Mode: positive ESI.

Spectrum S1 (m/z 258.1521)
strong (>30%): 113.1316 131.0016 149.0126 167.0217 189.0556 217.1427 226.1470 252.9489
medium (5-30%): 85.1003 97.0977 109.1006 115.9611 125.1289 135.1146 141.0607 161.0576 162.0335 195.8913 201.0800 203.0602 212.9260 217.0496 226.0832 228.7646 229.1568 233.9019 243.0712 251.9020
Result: No confident match or formula. tR 10.2 min.

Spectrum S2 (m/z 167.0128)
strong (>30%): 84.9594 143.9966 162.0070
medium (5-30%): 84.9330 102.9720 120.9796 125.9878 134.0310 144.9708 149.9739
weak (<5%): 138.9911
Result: Likely inorganic or metal-containing ion. Confidence 0.80. tR 0.6 min.

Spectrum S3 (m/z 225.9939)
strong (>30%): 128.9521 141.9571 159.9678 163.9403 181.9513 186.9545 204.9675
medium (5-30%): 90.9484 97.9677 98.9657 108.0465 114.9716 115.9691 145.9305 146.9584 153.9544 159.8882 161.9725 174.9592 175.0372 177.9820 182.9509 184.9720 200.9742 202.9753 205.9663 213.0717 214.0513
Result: Likely inorganic or metal-containing ion. This scan alone may not settle the call. Confidence 0.75. tR 15.0 min.

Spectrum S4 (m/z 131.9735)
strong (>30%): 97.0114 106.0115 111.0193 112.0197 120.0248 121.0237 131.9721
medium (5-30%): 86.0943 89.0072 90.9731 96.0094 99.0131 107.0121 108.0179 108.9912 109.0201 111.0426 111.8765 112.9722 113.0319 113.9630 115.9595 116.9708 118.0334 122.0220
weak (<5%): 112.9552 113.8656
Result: Losses from the precursor: H2O to 113.9630. tR 8.6 min.

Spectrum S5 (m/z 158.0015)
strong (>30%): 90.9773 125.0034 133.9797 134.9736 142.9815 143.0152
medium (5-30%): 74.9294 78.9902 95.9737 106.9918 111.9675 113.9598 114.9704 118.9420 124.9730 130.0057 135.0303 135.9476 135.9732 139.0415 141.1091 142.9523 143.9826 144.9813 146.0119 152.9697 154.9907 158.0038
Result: Likely inorganic or metal-containing ion. This scan alone may not settle the call. Confidence 0.71. tR 5.7 min.

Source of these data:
Mass spectrometer: maXis 4G
This injection: run type: blank
Data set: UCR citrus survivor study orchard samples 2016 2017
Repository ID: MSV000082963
